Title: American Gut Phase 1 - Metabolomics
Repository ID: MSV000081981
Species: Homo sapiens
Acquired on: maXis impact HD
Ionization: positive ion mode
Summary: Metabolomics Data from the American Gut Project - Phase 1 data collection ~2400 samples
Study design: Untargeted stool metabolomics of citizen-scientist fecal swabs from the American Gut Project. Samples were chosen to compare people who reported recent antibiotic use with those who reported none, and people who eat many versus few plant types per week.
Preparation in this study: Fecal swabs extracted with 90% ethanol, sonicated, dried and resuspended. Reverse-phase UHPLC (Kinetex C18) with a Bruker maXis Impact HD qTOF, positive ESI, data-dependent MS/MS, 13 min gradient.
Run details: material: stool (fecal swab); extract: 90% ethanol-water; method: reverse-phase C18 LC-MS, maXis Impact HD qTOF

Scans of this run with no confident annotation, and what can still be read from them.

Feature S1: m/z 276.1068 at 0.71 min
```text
86.0969/0.07 C5H12N+,
96.0441/0.12 C5H6NO+,
98.0585/0.05,
99.0409/0.07,
109.0315/0.10,
120.0823/0.09,
125.0385/0.05,
126.0518/0.15,
130.0889/0.06,
133.0960/0.05,
137.9489/0.05,
138.0293/0.06,
138.0545/1.00 C7H8NO2+,
139.0566/0.09,
143.1130/0.07,
144.0695/0.09,
150.0544/0.05 C8H8NO2+,
156.0725/0.06,
158.0438/0.08 C6H8NO4+,
159.0281/0.43 C6H7O5+,
161.0755/0.05,
168.0641/0.34 C8H10NO3+,
169.0717/0.05,
186.0749/0.77 C8H12NO4+,
205.0145/0.05,
218.0436/0.10,
225.0820/0.06,
233.0603/0.06,
236.1030/0.05,
238.0782/0.06,
247.0405/0.05,
248.8899/0.05,
256.1327/0.05,
258.1328/0.05,
272.0199/0.05,
276.1089/0.38 C11H18NO7+ (precursor)
```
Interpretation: Ion formula probably C11H18NO7+. Estimated probability 0.86.
Chance of each structure: 0.30 N-Acetylmuramic Acid, CC(=O)NC1C(O)OC(CO)C(O)C1OC(C)C(=O)O as [M+H-H2O]+; 0.07 (5-acetamido-3,4,6-trihydroxyoxan-2-yl)methyl prop-2-enoate, C=CC(=O)OCC1OC(O)C(NC(C)=O)C(O)C1O as [M+H]+; 0.05 C=CC(=O)OC1OC(CO)C(O)C(O)C1NC(C)=O as [M+H]+; 0.58 something else

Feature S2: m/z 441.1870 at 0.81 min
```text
120.0795/0.09 C8H10N+,
131.0387/0.06,
139.0591/0.17 C4H11O5+,
140.0669/0.09,
143.9955/0.07,
144.0631/0.06,
166.0844/0.24,
167.0885/0.08,
168.0650/0.06 C8H10NO3+,
186.0772/0.64 C11H10N2O+•,
194.0306/0.06,
196.0901/0.10,
200.8515/0.08,
202.0837/0.05,
203.0241/0.05,
221.1115/0.06 C8H17N2O5+,
228.0627/0.07,
240.1035/0.06,
263.0951/0.06,
268.0205/0.06,
276.1085/1.00 C11H18NO7+,
277.8150/0.07,
278.1209/0.05 C11H20NO7+,
280.0938/0.06,
287.0659/0.08,
313.0687/0.06 C17H13O6+,
394.0627/0.06,
433.3985/0.09,
439.2049/0.06,
439.2426/0.07
```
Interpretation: C20H29N2O9+; most likely C20H28N2O9 as [M+H]+. No structure assigned. A better scan would help confirm this. Estimated probability 0.73.

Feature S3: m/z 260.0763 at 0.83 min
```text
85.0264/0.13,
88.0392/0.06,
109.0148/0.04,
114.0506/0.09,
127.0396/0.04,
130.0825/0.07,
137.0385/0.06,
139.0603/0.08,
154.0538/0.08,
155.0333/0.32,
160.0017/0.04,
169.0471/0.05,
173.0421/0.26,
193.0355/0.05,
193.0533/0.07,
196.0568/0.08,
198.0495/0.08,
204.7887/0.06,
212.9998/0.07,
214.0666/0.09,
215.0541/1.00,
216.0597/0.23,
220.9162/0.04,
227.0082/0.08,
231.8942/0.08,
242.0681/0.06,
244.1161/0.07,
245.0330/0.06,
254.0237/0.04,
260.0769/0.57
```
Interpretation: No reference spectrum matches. No confident formula. Mass differences fit CH3NO to 215.0541. Small ions: 88.0392 C3H6NO2+.

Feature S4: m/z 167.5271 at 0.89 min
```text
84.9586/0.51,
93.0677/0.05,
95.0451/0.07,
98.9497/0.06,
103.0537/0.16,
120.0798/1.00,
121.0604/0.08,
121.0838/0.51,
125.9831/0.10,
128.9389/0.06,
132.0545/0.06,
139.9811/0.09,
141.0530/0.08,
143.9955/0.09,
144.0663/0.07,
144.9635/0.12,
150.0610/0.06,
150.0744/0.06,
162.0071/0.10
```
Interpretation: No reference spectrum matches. No confident formula.

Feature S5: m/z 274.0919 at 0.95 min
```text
88.0373/0.04,
93.0291/0.04,
99.0418/0.03,
107.0482/0.04,
109.0271/0.22,
110.0327/0.11,
115.0330/0.03,
125.0620/0.06,
126.0579/0.03,
127.0373/0.10 C4H5N3O2+•,
137.0211/0.42 C5H6NaO3+,
138.0251/0.04,
139.0522/0.04,
141.0501/0.07,
155.0313/0.39 C5H5N3O3+•,
168.0625/0.15 C6H11NNaO3+,
169.0486/0.31 C7H6N4Na+,
174.9954/0.04,
178.0473/0.04 C7H9NNaO3+,
187.0696/0.06,
193.0534/0.03,
207.0279/0.03,
214.0689/0.03,
215.0579/0.03,
224.0574/0.04,
226.0588/0.04,
228.0898/0.08,
229.0304/0.04,
229.0687/1.00 C9H10N4NaO2+,
230.0744/0.18,
231.0683/0.04,
240.0663/0.05,
246.0853/0.03,
247.1010/0.03,
250.0176/0.03,
258.0971/0.04
```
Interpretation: Ion formula probably C10H13N5NaO3+. Another ion of the same compound would help confirm this. Estimated probability 0.51.

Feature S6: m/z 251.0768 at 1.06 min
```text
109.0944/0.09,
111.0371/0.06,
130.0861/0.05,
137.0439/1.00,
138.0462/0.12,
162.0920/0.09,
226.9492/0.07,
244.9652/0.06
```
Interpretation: Ion formula probably C10H11N4O4+. Another ion of the same compound would help confirm this.

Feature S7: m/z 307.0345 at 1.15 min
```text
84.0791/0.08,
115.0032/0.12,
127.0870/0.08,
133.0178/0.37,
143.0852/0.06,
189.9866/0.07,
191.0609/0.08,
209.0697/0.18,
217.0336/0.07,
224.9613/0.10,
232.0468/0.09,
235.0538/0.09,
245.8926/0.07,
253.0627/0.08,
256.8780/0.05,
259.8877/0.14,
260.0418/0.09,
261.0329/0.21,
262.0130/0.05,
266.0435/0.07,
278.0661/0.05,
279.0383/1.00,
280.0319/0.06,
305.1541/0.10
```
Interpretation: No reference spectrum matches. No confident formula. Mass differences fit CO to 279.0383. Small ions: 143.0852 C11H11+, 127.0870 C6H11N2O+, 115.0032 C4H3O4+.

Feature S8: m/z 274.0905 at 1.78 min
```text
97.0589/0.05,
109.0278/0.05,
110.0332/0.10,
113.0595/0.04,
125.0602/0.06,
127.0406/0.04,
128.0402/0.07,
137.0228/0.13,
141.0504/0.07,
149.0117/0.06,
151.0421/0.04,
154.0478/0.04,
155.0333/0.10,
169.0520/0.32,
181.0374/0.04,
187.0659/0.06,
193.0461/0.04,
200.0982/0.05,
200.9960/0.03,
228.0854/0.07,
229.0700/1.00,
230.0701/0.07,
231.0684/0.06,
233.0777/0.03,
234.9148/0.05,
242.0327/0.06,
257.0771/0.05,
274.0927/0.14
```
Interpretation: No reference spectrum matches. Ranked ion formulas (unconfirmed): C11H16NO7+ 0.30.

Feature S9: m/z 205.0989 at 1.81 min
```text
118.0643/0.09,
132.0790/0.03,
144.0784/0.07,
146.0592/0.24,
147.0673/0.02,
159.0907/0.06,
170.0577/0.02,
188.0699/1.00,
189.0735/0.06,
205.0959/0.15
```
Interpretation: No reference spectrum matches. No confident formula.

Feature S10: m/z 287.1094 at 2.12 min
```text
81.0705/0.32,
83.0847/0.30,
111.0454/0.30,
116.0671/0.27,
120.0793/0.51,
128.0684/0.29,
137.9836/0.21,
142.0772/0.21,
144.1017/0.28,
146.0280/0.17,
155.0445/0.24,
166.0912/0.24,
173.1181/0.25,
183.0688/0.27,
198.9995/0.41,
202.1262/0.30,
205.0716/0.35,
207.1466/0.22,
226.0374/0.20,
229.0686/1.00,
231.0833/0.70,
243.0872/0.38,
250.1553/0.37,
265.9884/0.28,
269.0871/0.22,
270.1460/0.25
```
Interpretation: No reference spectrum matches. No confident formula. Small ions: 155.0445 C6H7N2O3+, 144.1017 C7H14NO2+, 83.0847 C6H11+, 81.0705 C6H9+.

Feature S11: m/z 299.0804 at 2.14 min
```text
75.0251/0.17 C3H7S+,
81.0678/0.09,
85.9622/0.11,
87.0447/0.10 C4H7O2+,
94.0389/0.08 C4H4N3+,
103.0181/0.10,
115.0390/0.11 C5H7O3+,
125.0017/0.10,
136.0600/0.11 C4H10NO4+,
137.0452/0.34 C5H5N4O+,
140.0721/0.08,
141.1002/0.11,
145.0326/0.42,
151.1096/0.12 C8H13N3+•,
152.0696/0.10 C8H10NO2+,
163.0424/1.00 C6H11O3S+,
164.0450/0.09,
169.1062/0.15,
170.0944/0.07,
171.2168/0.10,
193.0056/0.09 C8H5N2O2S+,
199.0716/0.08 C8H11N2O4+,
209.1266/0.09,
211.0844/0.08,
230.1572/0.09,
235.0676/0.07,
243.0014/0.11,
253.0891/0.09,
257.2371/0.09,
272.1729/0.08,
279.2287/0.07,
282.0544/0.14 C11H12N3O4S+,
283.1666/0.11,
285.9039/0.08,
289.0648/0.08,
297.1252/0.10
```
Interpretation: [M+H]+ of C11H14N4O4S; best candidate, uncertain: 5'-Methylthioinosine, CSCC1OC(n2cnc3c(=O)[nH]cnc32)C(O)C1O. Class: 5'-deoxyribonucleosides. Estimated probability 0.60.
Chance of each structure for C11H14N4O4S [M+H]+: 0.60 5'-Methylthioinosine, CSCC1OC(n2cnc3c(=O)[nH]cnc32)C(O)C1O; 0.07 CSC1OC(Cn2cnc3c(=O)[nH]cnc32)C(O)C1O; 0.33 something else

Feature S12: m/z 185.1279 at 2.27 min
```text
83.0850/0.12 C6H11+,
84.9575/0.03,
102.0588/0.04,
117.9771/0.06,
125.0557/0.05,
126.0910/0.78 C7H12NO+,
126.9656/0.03,
127.0931/0.06,
131.0609/0.03,
138.0886/0.04,
139.0731/0.07,
139.1089/0.03,
163.9443/0.02,
168.1057/0.08,
177.0181/0.02,
185.1284/1.00 C9H17N2O2+ (precursor)
```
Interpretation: C9H17N2O2+; most likely C9H16N2O2 as [M+H]+. No structure assigned. A better scan would help confirm this. Estimated probability 0.82.

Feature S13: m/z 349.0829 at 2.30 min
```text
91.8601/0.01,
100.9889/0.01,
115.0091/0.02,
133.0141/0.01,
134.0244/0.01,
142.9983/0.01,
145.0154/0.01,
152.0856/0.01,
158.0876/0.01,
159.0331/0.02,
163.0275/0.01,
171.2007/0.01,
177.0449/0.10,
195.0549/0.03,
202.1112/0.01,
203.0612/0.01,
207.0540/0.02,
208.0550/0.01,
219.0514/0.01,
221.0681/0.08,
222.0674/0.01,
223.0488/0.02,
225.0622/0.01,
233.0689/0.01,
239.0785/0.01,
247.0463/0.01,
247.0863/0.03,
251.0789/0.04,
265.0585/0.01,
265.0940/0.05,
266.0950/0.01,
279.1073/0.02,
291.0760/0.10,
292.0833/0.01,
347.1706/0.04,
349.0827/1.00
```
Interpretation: Reads as metal adduct ion. Estimated probability 0.53.

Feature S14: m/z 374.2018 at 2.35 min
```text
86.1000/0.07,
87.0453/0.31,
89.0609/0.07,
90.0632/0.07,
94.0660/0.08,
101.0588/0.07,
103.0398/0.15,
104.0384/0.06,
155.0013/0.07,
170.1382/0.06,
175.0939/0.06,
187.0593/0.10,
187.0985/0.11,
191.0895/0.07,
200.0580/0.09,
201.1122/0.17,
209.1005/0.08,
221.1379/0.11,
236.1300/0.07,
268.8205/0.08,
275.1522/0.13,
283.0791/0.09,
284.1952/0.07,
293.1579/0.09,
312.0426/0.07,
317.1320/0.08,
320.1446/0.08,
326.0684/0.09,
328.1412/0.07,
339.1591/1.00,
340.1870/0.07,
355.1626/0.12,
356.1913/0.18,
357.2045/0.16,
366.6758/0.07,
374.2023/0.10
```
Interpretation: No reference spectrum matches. No confident formula. Mass differences fit H2O to 356.1913.

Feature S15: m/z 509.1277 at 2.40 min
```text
124.9977/0.08,
131.0022/0.08,
158.1148/0.14,
164.1550/0.10,
169.0989/0.09,
177.0996/0.08,
189.0953/0.08,
191.1211/0.09,
194.0333/0.07,
202.1100/0.08,
249.0918/0.07,
259.1630/0.12,
265.0598/0.07,
282.0682/0.10,
286.1684/0.09,
325.0544/0.07,
350.0873/0.08,
351.1147/0.13,
353.1797/0.08,
371.9665/0.09,
374.0254/0.09,
382.1545/0.10 C21H27NaO3S+•,
390.1843/0.07,
423.6677/0.11,
429.1709/1.00 C22H30NaO5S+,
430.1675/0.21,
431.1710/0.12,
449.1499/0.10,
461.1366/0.09,
466.1655/0.10,
487.0794/0.09,
488.1662/0.08,
494.1939/0.08,
507.1864/0.08,
507.2335/0.13,
509.1265/0.56 C22H30NaO8S2+ (precursor)
```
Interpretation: Ion formula probably C22H30NaO8S2+. A better scan would help confirm this. Estimated probability 0.76.
